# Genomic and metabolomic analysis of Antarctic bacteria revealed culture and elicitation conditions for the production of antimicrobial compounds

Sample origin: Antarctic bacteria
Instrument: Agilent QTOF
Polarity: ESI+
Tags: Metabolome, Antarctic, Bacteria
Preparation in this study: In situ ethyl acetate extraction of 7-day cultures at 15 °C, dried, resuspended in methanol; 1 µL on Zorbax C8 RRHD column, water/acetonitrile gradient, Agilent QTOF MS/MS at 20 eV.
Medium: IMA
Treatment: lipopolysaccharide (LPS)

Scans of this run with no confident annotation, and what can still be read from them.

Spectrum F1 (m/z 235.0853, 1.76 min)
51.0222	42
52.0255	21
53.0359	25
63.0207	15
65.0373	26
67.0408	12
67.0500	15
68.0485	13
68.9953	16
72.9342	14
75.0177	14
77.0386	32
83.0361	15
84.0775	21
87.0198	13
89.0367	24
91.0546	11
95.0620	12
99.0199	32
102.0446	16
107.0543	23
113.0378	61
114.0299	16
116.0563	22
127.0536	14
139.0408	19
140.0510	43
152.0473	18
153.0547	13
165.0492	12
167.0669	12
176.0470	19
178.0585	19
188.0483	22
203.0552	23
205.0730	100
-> Ion formula C15H11N2O+; adduct and structure open. This scan alone may not settle the call. Some main peaks are unassigned, so the spectrum may be mixed.

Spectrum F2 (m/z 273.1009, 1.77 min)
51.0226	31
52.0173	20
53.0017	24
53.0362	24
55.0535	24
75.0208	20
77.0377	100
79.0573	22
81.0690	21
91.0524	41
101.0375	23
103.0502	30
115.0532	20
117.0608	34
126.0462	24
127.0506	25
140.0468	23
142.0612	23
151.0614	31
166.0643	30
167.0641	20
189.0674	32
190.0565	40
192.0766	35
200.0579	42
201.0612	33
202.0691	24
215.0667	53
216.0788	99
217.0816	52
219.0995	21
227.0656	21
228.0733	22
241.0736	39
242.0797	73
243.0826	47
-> Losses from the precursor: CH4O to 241.0736. Fragments with one fitting formula: 55.0535 C4H7+, 52.0173 C3H2N+. No formula scored well. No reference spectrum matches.

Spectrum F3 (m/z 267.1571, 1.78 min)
51.0224	11	C4H3+
53.0368	13	C4H5+
55.0510	10
58.9944	7
65.0379	46	C5H5+
66.0460	20
67.0156	8
67.0383	6
67.0578	7
68.9947	16
77.0378	100	C6H5+
78.0420	16
79.0517	12
80.0489	7
83.0474	18	C5H7O+
88.0184	5
91.0536	71	C7H7+
103.0493	10
104.0526	13
105.0638	10
113.0539	9
114.0295	5
122.0647	6
127.0418	5
129.0739	6
139.0559	9
141.0576	11
151.0521	8	C12H7+
152.0472	12
166.0602	8
167.0586	9
167.0730	21
180.0756	14
183.0698	11
187.0446	6
241.0840	7
-> Tentative composition C15H23O4+.

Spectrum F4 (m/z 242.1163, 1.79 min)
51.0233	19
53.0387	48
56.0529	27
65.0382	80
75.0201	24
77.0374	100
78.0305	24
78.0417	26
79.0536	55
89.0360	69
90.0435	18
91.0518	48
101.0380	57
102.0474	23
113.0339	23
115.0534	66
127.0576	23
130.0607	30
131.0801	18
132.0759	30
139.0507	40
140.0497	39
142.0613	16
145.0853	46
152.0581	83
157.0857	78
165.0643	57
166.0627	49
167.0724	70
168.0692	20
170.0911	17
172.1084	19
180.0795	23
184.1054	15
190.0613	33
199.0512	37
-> Tentative composition C15H16NO2+. Some main peaks are unassigned, so the spectrum may be mixed.

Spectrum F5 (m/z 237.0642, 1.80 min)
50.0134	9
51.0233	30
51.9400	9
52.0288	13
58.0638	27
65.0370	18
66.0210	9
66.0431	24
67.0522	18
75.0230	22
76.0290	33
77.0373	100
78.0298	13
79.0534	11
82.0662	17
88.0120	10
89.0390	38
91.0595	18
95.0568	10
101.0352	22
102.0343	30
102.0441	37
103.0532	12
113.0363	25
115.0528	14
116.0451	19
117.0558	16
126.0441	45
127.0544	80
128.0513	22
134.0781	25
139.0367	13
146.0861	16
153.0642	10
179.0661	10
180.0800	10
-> Fragments with one fitting formula: 127.0544 C10H7+, 102.0343 C7H4N+, 89.0390 C7H5+, 82.0662 C5H8N+, 58.0638 C3H8N+, 51.0233 C4H3+. No formula scored well. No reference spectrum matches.

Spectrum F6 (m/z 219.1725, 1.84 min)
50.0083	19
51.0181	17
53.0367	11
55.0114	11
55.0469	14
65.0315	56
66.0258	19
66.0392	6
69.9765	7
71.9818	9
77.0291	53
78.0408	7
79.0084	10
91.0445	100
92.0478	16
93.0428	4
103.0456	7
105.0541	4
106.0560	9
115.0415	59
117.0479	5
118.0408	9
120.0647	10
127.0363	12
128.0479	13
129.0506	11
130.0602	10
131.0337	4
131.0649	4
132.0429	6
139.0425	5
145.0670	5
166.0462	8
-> Tentative composition C15H23O+. This scan alone may not settle the call. Some main peaks are unassigned, so the spectrum may be mixed.

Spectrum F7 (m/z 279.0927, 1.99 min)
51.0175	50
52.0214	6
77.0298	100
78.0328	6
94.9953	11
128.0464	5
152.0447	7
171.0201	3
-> Tentative composition C18H16OP+. This scan alone may not settle the call. Some main peaks are unassigned, so the spectrum may be mixed.

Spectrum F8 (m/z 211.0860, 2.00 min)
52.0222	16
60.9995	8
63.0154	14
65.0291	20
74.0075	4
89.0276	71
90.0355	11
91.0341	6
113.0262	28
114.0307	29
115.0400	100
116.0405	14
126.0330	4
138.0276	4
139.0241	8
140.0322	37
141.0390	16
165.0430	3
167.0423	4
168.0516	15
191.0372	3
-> Tentative composition C13H11N2O+. This scan alone may not settle the call. Some main peaks are unassigned, so the spectrum may be mixed.

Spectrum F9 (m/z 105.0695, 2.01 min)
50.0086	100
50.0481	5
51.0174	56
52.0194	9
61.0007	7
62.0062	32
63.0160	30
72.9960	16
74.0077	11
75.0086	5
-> Ion formula C8H9+; adduct and structure open. Some main peaks are unassigned, so the spectrum may be mixed.

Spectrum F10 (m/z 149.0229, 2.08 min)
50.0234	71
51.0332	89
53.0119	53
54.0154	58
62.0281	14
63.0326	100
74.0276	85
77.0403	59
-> Tentative composition C8H5O3+. Some main peaks are unassigned, so the spectrum may be mixed.

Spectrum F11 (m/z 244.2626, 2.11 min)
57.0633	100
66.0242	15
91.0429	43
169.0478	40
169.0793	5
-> Tentative composition C15H34NO+. Some main peaks are unassigned, so the spectrum may be mixed.

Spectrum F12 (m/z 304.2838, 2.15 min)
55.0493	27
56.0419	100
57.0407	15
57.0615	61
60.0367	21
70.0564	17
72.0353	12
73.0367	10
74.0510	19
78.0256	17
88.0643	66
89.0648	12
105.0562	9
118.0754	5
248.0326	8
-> Tentative composition C17H38NO3+. Another ion of the same compound would help confirm this. Some main peaks are unassigned, so the spectrum may be mixed.

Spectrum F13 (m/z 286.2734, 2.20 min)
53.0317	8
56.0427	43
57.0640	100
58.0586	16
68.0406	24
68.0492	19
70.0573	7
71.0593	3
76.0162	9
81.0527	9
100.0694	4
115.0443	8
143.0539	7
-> Tentative composition C17H36NO2+. Some main peaks are unassigned, so the spectrum may be mixed.

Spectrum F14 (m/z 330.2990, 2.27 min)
55.0528	28	C4H7+
57.0701	33	C4H9+
58.0663	12	C3H8N+
70.0640	100	C4H8N+
77.0374	27	C6H5+
79.0515	20
87.0432	92	C4H7O2+
90.1003	7
91.0595	10
93.0656	10
102.0914	12	C5H12NO+
143.0761	12
173.0852	4
185.0655	16
193.0569	5
230.0942	12
-> Ion C19H40NO3+, likely [M+H]+ of C19H39NO3; structure open.

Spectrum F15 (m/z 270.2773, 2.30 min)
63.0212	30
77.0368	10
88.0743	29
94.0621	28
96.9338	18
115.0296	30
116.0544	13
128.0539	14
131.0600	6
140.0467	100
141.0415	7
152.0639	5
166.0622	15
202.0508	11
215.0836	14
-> Tentative composition C17H36NO+. This scan alone may not settle the call. Some main peaks are unassigned, so the spectrum may be mixed.
